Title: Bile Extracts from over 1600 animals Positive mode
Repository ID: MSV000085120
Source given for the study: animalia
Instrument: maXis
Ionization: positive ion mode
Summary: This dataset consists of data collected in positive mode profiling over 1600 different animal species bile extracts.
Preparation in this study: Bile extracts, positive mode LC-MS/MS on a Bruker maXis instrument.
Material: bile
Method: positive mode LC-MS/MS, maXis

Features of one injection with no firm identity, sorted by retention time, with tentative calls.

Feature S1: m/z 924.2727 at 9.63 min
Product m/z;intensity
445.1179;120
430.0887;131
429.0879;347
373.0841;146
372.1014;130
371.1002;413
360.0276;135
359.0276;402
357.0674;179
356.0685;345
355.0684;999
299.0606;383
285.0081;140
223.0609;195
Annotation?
Reads as siloxane background ion. Confidence 0.95.

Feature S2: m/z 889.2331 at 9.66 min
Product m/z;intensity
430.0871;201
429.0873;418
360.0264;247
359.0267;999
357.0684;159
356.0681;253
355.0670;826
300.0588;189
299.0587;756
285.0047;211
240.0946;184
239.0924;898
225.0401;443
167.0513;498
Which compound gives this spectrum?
Reads as siloxane background ion. Confidence 0.95.

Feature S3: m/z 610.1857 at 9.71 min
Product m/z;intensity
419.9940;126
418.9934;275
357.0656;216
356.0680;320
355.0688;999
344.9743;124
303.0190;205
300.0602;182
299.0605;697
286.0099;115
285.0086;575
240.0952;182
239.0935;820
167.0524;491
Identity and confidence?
Reads as siloxane background ion. Confidence 0.95.

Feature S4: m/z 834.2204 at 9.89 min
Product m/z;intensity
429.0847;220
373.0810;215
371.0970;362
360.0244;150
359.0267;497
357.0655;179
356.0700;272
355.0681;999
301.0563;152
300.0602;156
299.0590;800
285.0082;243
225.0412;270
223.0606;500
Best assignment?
Reads as siloxane background ion. Confidence 0.95.

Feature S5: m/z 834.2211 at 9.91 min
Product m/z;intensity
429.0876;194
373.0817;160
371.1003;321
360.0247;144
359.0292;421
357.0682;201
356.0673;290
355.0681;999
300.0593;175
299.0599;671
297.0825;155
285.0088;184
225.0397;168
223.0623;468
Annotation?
Reads as siloxane background ion. Confidence 0.95.

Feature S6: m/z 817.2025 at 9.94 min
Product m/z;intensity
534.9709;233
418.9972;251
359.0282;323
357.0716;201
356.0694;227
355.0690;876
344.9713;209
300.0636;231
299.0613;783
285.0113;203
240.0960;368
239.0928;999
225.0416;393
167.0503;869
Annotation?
Reads as siloxane background ion. Confidence 0.95.

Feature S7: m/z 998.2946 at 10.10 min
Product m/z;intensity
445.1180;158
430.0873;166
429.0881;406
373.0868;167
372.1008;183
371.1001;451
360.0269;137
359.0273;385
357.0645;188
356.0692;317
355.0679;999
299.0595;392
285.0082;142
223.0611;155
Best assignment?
Reads as siloxane background ion. Confidence 0.95.

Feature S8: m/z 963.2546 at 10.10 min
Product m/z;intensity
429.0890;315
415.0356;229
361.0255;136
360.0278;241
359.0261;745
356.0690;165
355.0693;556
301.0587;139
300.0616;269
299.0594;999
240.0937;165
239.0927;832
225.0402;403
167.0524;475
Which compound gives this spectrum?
Reads as siloxane background ion. Confidence 0.95.

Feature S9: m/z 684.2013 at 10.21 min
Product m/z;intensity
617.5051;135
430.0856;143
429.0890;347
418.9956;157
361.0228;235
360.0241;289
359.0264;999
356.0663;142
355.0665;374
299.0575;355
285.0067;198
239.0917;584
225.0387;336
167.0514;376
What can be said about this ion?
Reads as siloxane background ion. Confidence 0.95.

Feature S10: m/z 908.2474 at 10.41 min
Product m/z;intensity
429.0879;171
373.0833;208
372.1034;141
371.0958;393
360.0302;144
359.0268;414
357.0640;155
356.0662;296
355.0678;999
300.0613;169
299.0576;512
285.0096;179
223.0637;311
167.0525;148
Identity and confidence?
Reads as siloxane background ion. A better scan would help confirm this. Confidence 0.92.

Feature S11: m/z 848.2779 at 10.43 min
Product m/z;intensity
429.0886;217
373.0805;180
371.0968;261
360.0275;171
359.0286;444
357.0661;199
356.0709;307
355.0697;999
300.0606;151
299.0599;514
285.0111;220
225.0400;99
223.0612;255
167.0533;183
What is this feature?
Reads as siloxane background ion. Confidence 0.95.

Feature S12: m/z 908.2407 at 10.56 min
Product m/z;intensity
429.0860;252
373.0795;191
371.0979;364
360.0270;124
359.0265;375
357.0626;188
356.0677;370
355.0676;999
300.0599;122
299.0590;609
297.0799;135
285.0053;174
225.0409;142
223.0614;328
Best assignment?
Reads as siloxane background ion. Confidence 0.95.

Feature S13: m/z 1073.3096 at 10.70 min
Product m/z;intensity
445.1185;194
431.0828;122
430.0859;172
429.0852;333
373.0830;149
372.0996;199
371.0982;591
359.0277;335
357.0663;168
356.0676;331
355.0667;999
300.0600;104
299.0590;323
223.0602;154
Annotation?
Reads as siloxane background ion. Confidence 0.95.

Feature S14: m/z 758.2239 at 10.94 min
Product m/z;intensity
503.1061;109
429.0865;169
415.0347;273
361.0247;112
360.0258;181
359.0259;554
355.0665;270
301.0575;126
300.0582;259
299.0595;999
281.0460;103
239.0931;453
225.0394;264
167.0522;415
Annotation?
Reads as siloxane background ion. Confidence 0.95.

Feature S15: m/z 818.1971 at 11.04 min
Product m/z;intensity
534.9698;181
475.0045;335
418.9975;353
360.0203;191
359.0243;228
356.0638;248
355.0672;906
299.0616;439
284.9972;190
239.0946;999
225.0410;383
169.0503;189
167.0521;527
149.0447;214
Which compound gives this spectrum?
Reads as siloxane background ion. A better scan would help confirm this. Confidence 0.90.

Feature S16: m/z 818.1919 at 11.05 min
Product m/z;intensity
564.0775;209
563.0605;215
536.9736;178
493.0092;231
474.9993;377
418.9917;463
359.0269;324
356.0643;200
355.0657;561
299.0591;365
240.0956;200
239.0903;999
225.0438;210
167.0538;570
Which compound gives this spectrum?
Reads as siloxane background ion. A better scan would help confirm this. Confidence 0.93.

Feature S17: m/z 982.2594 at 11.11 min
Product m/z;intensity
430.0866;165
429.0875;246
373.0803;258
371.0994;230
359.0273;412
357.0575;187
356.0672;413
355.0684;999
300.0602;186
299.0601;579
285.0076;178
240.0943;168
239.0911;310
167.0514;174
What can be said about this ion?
Reads as siloxane background ion. Confidence 0.95.

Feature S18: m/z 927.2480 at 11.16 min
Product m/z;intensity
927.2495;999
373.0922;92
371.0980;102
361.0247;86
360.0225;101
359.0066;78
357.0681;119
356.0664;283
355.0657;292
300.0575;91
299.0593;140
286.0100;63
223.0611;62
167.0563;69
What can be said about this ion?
Reads as siloxane background ion. Confidence 0.95.

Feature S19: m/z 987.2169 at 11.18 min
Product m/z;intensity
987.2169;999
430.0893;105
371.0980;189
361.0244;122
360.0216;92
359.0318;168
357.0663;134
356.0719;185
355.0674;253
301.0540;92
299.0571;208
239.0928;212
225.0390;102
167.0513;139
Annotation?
Reads as siloxane background ion. A better scan would help confirm this. Confidence 0.93.

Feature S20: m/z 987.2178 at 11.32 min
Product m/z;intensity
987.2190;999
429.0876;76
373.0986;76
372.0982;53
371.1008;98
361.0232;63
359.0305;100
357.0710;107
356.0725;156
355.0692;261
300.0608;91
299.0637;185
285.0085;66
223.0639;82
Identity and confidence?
Reads as siloxane background ion. Confidence 0.95.

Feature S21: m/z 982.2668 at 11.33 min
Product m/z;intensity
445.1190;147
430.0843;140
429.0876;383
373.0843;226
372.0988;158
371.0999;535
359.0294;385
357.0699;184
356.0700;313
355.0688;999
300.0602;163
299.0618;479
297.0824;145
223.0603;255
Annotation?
Reads as siloxane background ion. Confidence 0.95.

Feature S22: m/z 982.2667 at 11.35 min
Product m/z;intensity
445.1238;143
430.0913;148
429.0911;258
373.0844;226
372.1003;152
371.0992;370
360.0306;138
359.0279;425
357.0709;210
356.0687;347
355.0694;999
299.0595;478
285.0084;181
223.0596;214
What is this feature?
Reads as siloxane background ion. Confidence 0.95.

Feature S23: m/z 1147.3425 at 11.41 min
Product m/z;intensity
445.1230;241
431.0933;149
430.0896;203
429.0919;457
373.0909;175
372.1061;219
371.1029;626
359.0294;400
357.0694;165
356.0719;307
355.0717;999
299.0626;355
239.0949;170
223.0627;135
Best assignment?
Reads as siloxane background ion. Confidence 0.95.

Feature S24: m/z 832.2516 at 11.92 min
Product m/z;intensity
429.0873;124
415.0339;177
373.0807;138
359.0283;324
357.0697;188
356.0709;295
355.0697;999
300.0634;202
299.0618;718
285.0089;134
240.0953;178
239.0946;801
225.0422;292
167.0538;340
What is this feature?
Reads as siloxane background ion. Confidence 0.95.

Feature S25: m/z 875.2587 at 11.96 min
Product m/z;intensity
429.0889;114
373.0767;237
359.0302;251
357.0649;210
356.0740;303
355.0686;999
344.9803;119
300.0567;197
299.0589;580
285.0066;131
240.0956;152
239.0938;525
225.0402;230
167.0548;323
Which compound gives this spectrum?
Reads as siloxane background ion. Confidence 0.95.

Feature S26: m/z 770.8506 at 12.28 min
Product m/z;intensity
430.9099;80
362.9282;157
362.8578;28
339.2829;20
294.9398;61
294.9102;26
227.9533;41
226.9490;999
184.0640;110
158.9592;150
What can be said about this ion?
Reads as salt cluster ion (C11H7O18F6Na10+). A better scan would help confirm this. Confidence 0.88.

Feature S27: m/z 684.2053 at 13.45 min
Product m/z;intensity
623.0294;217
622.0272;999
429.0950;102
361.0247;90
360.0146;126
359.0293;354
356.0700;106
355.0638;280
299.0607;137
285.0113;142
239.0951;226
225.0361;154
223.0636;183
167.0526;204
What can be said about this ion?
Reads as siloxane background ion. A better scan would help confirm this. Confidence 0.93.
